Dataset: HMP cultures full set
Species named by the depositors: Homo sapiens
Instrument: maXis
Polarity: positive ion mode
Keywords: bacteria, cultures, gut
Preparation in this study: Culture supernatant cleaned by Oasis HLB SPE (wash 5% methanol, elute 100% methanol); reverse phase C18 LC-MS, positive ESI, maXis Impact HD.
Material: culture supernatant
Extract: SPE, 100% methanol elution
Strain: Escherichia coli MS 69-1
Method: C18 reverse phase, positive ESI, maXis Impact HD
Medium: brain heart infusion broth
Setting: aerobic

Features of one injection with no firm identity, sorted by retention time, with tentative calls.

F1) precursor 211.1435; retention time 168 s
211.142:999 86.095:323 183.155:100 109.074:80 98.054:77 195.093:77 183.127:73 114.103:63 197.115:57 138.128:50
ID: The ion is C11H19N2O2+. This scan alone may not settle the call.

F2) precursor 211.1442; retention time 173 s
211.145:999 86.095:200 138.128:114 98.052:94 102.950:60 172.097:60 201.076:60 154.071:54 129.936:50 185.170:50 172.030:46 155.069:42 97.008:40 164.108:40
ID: Ion formula probably C11H19N2O2+.

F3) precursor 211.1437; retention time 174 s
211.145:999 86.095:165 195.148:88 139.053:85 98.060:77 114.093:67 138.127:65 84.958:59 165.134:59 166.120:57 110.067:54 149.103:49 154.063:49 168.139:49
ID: The ion is C11H19N2O2+.

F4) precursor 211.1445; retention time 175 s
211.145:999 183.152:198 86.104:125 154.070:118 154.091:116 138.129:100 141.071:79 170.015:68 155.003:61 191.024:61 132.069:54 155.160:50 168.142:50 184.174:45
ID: The ion is C11H19N2O2+. This scan alone may not settle the call.

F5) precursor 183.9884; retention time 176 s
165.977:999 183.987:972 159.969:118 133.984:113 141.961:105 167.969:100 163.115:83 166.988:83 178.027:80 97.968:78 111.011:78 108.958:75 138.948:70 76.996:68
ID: Ion formula probably C7H6NOS2+.
Structure candidates for C7H5NOS2 [M+H]+, most likely first: 2-hydroxysulfanyl-1,3-benzothiazole, OSc1nc2ccccc2s1 13% | 1,3-benzoxazole-5,7-dithiol, Sc1cc(S)c2ocnc2c1 3% | something else 84%
Annotated peaks: 183.987 = C7H6NOS2+ (precursor) | 167.969 = C7H4OS2+• | 165.977 = C7H4NS2+ (loss of H2O)

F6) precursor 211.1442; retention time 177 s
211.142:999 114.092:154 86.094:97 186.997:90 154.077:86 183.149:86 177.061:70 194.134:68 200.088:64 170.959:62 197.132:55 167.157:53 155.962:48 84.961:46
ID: The ion is C11H19N2O2+.

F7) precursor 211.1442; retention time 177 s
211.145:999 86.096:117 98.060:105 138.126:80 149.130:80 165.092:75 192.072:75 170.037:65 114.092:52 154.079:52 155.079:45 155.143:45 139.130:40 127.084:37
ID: Tentatively Cyclo(proline-leucine), CC(C)CC1NC(=O)C2CCCN2C1=O or a related isomer (C11H18N2O2, [M+H]+).

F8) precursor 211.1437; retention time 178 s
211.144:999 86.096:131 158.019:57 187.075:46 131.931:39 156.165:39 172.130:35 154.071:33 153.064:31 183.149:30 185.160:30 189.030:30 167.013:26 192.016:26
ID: Ion C11H19N2O2+, likely [M+H]+ of C11H18N2O2; structure open.

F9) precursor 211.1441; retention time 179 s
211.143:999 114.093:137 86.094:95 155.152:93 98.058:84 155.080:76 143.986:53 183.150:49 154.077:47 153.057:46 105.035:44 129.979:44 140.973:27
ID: The ion is C11H19N2O2+.

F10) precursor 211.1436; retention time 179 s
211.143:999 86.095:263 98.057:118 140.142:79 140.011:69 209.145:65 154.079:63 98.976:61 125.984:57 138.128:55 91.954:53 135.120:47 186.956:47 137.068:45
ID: Ion C11H19N2O2+, likely [M+H]+ of C11H18N2O2; structure open.

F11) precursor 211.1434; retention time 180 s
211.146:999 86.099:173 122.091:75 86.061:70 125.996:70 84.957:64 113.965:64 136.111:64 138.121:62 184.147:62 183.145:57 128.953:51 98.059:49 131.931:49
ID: Neutral losses: C2H5NO2 to 136.111. Low-mass fragments fit 86.061 C4H8NO+. No formula scored well. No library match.

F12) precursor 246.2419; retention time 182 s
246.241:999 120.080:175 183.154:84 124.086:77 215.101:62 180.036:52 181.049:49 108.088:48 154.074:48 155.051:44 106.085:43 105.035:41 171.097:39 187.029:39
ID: Ion formula probably C14H32NO2+.

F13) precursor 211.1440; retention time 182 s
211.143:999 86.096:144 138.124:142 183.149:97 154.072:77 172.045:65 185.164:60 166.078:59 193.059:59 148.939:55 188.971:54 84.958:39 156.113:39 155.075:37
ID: Ion C11H19N2O2+, likely [M+H]+ of C11H18N2O2; structure open.

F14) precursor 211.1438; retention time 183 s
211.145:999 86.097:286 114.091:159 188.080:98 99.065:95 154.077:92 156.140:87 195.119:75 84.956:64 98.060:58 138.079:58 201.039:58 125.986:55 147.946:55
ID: Low-mass fragments fit 98.060 C5H8NO+, 86.097 C5H12N+. No formula scored well. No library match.

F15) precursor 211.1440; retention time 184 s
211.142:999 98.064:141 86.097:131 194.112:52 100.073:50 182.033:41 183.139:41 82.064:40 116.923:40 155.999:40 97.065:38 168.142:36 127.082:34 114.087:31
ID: Ion C11H19N2O2+, likely [M+H]+ of C11H18N2O2; structure open.

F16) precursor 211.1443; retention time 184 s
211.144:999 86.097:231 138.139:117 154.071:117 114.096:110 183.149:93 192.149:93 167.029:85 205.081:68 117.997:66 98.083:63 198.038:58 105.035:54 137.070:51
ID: Ion C11H19N2O2+, likely [M+H]+ of C11H18N2O2; structure open.

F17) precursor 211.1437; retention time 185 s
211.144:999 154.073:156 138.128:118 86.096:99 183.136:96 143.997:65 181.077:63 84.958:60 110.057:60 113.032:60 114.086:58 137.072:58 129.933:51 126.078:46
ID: Tentatively Cyclo(proline-leucine), CC(C)CC1NC(=O)C2CCCN2C1=O or a related isomer (C11H18N2O2, [M+H]+).

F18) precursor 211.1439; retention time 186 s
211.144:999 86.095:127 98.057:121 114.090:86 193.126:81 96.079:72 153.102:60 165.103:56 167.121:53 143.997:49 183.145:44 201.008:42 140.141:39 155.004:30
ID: Ion C11H19N2O2+, likely [M+H]+ of C11H18N2O2; structure open.

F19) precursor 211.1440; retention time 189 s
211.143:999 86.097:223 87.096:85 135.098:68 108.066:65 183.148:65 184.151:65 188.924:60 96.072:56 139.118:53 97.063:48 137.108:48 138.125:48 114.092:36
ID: Ion formula probably C11H19N2O2+.

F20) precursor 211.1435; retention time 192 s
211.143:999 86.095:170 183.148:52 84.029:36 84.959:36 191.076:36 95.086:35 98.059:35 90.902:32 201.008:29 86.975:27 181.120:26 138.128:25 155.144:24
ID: Ion C11H19N2O2+, likely [M+H]+ of C11H18N2O2; structure open.
Structure candidates for C11H18N2O2 [M+H]+, most likely first: Cyclo(proline-leucine), CC(C)CC1NC(=O)C2CCCN2C1=O 9% | CCCCC1NC(=O)C2CCCN2C1=O 7% | something else 84%
Annotated peaks: 211.143 = C11H19N2O2+ (precursor) | 183.148 = C10H19N2O+ (loss of CO) | 155.144 = C10H19O+ (loss of CN2O) | 138.128 = C9H16N+ (loss of C2H3NO2) | 98.059 = C5H8NO+ (loss of C6H11NO) | 95.086 = C7H11+ (loss of C4H8N2O2) | 86.095 = C5H12N+ (loss of C6H7NO2)

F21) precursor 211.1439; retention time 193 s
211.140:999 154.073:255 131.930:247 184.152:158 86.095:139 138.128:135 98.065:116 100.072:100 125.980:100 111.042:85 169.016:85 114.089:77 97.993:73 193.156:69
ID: Low-mass fragments fit 138.128 C9H16N+, 86.095 C5H12N+. No formula scored well. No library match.

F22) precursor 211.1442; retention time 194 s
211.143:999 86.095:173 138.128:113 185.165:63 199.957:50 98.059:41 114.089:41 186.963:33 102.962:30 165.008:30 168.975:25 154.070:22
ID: The ion is C11H19N2O2+.

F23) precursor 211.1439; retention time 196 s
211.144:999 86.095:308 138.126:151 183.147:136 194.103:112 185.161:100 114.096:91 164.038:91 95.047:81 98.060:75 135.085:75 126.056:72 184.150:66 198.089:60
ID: Tentatively Cyclo(proline-leucine), CC(C)CC1NC(=O)C2CCCN2C1=O or a related isomer (C11H18N2O2, [M+H]+).

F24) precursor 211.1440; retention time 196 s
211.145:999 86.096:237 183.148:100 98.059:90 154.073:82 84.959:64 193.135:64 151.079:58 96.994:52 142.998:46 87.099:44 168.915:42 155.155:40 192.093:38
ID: Ion C11H19N2O2+, likely [M+H]+ of C11H18N2O2; structure open. Class: Carboxylic acids and derivatives.
Structure candidates for C11H18N2O2 [M+H]+, most likely first: Cyclo(proline-leucine), CC(C)CC1NC(=O)C2CCCN2C1=O 16% | CCCCC1NC(=O)C2CCCN2C1=O 6% | something else 78%
Annotated peaks: 211.145 = C11H19N2O2+ (precursor) | 183.148 = C10H19N2O+ (loss of CO) | 155.155 = C9H19N2+ (loss of C2O2) | 154.073 = C7H10N2O2+• | 98.059 = C5H8NO+ (loss of C6H11NO) | 86.096 = C5H12N+ (loss of C6H7NO2)

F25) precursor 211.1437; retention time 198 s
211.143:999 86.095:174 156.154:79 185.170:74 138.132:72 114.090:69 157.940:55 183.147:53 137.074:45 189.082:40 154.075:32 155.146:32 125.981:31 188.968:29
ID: The ion is C11H19N2O2+.

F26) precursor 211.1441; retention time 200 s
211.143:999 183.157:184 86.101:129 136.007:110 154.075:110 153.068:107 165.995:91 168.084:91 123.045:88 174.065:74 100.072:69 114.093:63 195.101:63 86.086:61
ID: Ion formula probably C11H19N2O2+.

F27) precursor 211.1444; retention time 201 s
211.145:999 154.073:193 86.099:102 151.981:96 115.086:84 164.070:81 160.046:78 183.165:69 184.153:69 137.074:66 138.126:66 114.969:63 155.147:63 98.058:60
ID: Ion C11H19N2O2+, likely [M+H]+ of C11H18N2O2; structure open.

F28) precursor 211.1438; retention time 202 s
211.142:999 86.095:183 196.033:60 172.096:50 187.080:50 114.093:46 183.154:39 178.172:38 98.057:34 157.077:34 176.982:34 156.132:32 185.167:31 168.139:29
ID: Ion C11H19N2O2+, likely [M+H]+ of C11H18N2O2; structure open.

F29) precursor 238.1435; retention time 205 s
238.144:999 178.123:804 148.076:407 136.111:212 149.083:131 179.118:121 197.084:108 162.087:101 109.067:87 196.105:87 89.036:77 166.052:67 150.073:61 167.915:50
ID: Ion C13H20NO3+, likely [M+H]+ of C13H19NO3; structure open. This scan alone may not settle the call.
Annotated peaks: 238.144 = C13H20NO3+ (precursor) | 178.123 = C11H16NO+ (loss of C2H4O2) | 149.083 = C9H11NO+• | 148.076 = C9H10NO+ (loss of C4H10O2) | 136.111 = C9H14N+ (loss of C4H6O3)
